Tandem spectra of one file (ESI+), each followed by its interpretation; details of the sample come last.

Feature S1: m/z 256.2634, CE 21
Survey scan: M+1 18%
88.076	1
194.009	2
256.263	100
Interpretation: The ion is C16H34NO+. Possibly formed in the source. Elutes at 7.1 min.

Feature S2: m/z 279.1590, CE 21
57.070	6 C4H9+
71.085	7 C5H11+
149.023	100 C8H5O3+
167.034	40 C8H7O4+
279.159	7 precursor
Interpretation: Tentatively MEHP, CCCCC(CC)COC(=O)c1ccccc1C(=O)O (C16H22O4, [M+H]+). Class: Benzene and substituted derivatives. Elutes at 7.1 min.
Chance of each structure for C16H22O4 [M+H]+: MEHP, CCCCC(CC)COC(=O)c1ccccc1C(=O)O 0.67; Octyl hydrogen phthalate, CCCCCCCCOC(=O)c1ccccc1C(=O)O 0.04; none of these 0.29

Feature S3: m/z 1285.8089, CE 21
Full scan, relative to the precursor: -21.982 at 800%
833.667	3
994.715	28 C54H101NNaO13+
995.719	100 C51H104NaO16+
996.721	7
1242.824	5
1285.814	5 precursor
Interpretation: Ion C65H118N2NaO21+, likely [M+Na]+ of C65H118N2O21; structure open. Class: Sphingolipids. Elutes at 7.1 min.
Chance of each structure for C65H118N2O21 [M+Na]+: GM3 d18:1/24:1, CCCCCCCCC=CCCCCCCCCCCCCCC(=O)NC(COC1OC(CO)C(OC2OC(CO)C(O)C(OC3(C(=O)O)CC(O)C(NC(C)=O)C(C(O)C(O)CO)O3)C2O)C(O)C1O)C(O)C=CCCCCCCCCCCCCC 0.14; CCCCCC=CC=CCCCCCCCCC(=O)NC(COC1OC(CO)C(OC2OC(CO)C(O)C(OC3(C(=O)O)CC(O)C(NC(C)=O)C(C(O)C(O)CO)O3)C2O)C(O)C1O)C(O)CCCCCCCCCCCCCCCCCCCCC 0.05; CCCCCC=CC=CCCCCCCCCCCCCC(=O)NC(COC1OC(CO)C(OC2OC(CO)C(O)C(OC3(C(=O)O)CC(O)C(NC(C)=O)C(C(O)C(O)CO)O3)C2O)C(O)C1O)C(O)CCCCCCCCCCCCCCCCC 0.04; none of these 0.77

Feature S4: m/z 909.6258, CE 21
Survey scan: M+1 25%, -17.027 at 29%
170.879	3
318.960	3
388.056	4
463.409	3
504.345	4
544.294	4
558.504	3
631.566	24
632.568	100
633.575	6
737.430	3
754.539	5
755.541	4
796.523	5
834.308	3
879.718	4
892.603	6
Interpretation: The ion is C47H91NO13P+. The selected precursor is its M+1 isotope peak. Elutes at 7.2 min.

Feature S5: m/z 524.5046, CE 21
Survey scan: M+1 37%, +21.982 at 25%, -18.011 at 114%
107.984	3
238.253	7 C16H32N+
250.253	100 C17H32N+
264.269	13 C18H34N+
268.263	13 C17H34NO+
286.932	2
287.063	2
425.218	3
452.736	3
469.281	3
476.481	6
488.482	5 C33H62NO+
506.493	95 C33H64NO2+
524.506	6 precursor
Interpretation: A weak lead: Cer 33:1;O2, C33H65NO3, [M+H]+. Elutes at 7.2 min.

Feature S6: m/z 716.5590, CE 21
95.086	3
184.073	27 C5H15NO4P+
339.290	4
575.503	100 C37H67O4+
576.507	6
Interpretation: Ion C40H79NO7P+, likely [M+H]+ of C40H78NO7P; structure open. A better scan would help confirm this. The spectrum may be mixed. Elutes at 7.2 min.

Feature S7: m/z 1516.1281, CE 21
184.073	100 C5H15NO4P+
185.077	7
754.533	3
758.569	22
759.572	20
1516.137	8 precursor
Interpretation: [2M+H]+ of PC 34:2, C42H80NO8P. This ion alone may not settle the call. Elutes at 7.2 min.

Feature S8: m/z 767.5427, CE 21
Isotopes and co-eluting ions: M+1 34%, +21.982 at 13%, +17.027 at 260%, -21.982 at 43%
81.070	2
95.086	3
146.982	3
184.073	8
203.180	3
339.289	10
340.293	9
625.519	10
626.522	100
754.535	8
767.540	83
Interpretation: Best ion formula, uncertain: C43H77NO8P+. The selected precursor is its M+1 isotope peak. Elutes at 7.2 min.

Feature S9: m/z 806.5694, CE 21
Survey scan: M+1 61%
86.096	3
184.073	100 C5H15NO4P+
806.569	86 precursor
Interpretation: Probably PC 38:6, C46H80NO8P, as [M+H]+. Elutes at 7.2 min.

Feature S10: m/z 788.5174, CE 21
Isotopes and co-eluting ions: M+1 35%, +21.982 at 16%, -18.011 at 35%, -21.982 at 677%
120.966	6
164.008	16 C2H8NNaO4P+
184.073	11
339.289	2 C21H39O3+
463.222	1
603.534	26 C39H71O4+
604.538	1
625.519	7 C41H69O4+
647.500	44 C41H68NaO4+
648.504	2
665.512	2
745.477	17 C41H71NaO8P+
746.481	1
788.521	100 precursor
Interpretation: Best ion formula, uncertain: C43H76NNaO8P+. Elutes at 7.2 min.

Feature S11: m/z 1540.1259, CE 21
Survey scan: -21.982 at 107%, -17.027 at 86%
184.073	100 C5H15NO4P+
185.077	5
198.089	2
571.469	2
695.457	2
732.552	2
754.535	3
758.568	9
759.574	8
780.552	4
781.556	3
782.568	11
783.572	9
810.501	2
1540.131	14 precursor
Interpretation: Best ion formula, uncertain: C86H161N2O16P2+. Elutes at 7.2 min.

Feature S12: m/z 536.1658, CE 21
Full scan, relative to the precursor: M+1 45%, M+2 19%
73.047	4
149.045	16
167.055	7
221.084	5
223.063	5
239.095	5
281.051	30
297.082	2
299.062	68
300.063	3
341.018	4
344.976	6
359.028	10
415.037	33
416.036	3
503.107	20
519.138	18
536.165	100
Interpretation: Losses from the precursor: NH3 to 519.138. Elutes at 7.2 min.

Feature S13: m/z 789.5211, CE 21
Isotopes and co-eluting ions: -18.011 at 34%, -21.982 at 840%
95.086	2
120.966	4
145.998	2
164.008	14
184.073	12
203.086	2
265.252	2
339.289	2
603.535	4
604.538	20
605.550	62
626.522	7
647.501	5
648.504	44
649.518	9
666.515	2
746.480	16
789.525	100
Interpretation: Best ion formula, uncertain: C43H76NNaO8P+. The selected precursor is its M+1 isotope peak. Elutes at 7.2 min.

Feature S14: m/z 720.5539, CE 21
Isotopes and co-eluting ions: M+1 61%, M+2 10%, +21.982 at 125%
184.073	100 C5H15NO4P+
720.553	80 precursor
Interpretation: Ion C39H79NO8P+, likely [M+H]+ of C39H78NO8P; structure open. Elutes at 7.3 min.

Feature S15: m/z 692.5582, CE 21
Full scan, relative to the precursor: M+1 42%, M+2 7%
184.073	100 C5H15NO4P+
692.559	74 precursor
Interpretation: Probably PC O-30:0, C38H78NO7P, as [M+H]+. Elutes at 7.3 min.

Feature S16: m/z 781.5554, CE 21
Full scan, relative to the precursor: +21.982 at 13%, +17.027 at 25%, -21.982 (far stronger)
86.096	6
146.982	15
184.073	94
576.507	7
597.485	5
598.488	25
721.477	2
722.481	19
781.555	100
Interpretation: The ion is C42H80NNaO8P+. Class: Glycerophospholipids. The selected precursor is its M+1 isotope peak. Elutes at 7.3 min.

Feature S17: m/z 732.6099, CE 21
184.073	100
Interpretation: The ion is C41H84N2O6P+. The selected precursor is its M+1 isotope peak. The spectrum may be mixed. Elutes at 7.3 min.

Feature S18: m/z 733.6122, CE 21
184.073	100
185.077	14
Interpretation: Best ion formula, uncertain: C41H84N2O6P+. The selected precursor is its M+2 isotope peak. The spectrum may be mixed. Elutes at 7.3 min.

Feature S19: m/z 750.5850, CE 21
88.112	71 C5H14N+
184.073	10
185.077	3
186.078	3
386.276	2
387.278	2
750.584	100 precursor
Interpretation: Probably HexCer 36:1;O2, C42H81NO8, as [M+Na]+. This ion alone may not settle the call. The spectrum may be mixed. Elutes at 7.3 min.

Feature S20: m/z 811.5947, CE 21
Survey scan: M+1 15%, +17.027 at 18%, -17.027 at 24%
86.096	3
120.966	3
184.073	89 C5H15NO4P+
185.077	24
186.078	14
207.998	41
605.549	11 C39H73O4+
626.519	2
627.533	10
725.508	3
811.595	100 precursor
Interpretation: Best ion formula, uncertain: C45H84N2O8P+. Elutes at 7.3 min.

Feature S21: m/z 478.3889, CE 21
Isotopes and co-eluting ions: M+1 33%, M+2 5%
71.086	5 C5H11+
78.002	2
88.112	100 C5H14N+
124.144	2
127.835	2
162.187	2
337.273	4 C21H37O3+
355.108	2
389.412	2
394.288	2
478.388	8 precursor
Interpretation: Best ion formula, uncertain: C29H52NO4+. Class: Steroids and steroid derivatives. Elutes at 7.3 min.

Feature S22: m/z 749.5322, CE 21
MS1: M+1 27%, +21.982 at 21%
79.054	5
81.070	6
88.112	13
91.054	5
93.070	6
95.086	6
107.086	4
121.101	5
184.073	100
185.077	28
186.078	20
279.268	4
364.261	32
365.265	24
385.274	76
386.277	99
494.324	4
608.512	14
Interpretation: Best ion formula, uncertain: C43H75NO7P+. Class: Glycerophospholipids. The selected precursor is its M+1 isotope peak. Elutes at 7.3 min.

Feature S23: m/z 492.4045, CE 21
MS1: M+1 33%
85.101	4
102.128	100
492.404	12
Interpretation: Best ion formula, uncertain: C30H54NO4+. A better scan would help confirm this. Elutes at 7.3 min.

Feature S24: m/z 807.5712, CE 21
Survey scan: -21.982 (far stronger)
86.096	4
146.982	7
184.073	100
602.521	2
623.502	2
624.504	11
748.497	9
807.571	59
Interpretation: Best ion formula, uncertain: C44H82NNaO8P+. The selected precursor is its M+1 isotope peak. Elutes at 7.3 min.

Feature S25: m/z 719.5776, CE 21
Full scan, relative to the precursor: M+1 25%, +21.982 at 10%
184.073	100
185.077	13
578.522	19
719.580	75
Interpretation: [M+H]+ of PC O-32:1, C40H80NO7P. The selected precursor is its M+1 isotope peak. Elutes at 7.4 min.

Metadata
Organism: Homo sapiens; human cytomegalovirus
Instrument: Thermo Orbitrap Exploris 240
Sample metadata: treatment: HCMV infection with vehicle (water); method: positive mode, reversed phase C18; material: cultured primary fibroblast cells; strain: primary human foreskin fibroblasts (HFF); time: 72 hours post infection; sample source: Primary human fibroblast cells (HFF)
Project: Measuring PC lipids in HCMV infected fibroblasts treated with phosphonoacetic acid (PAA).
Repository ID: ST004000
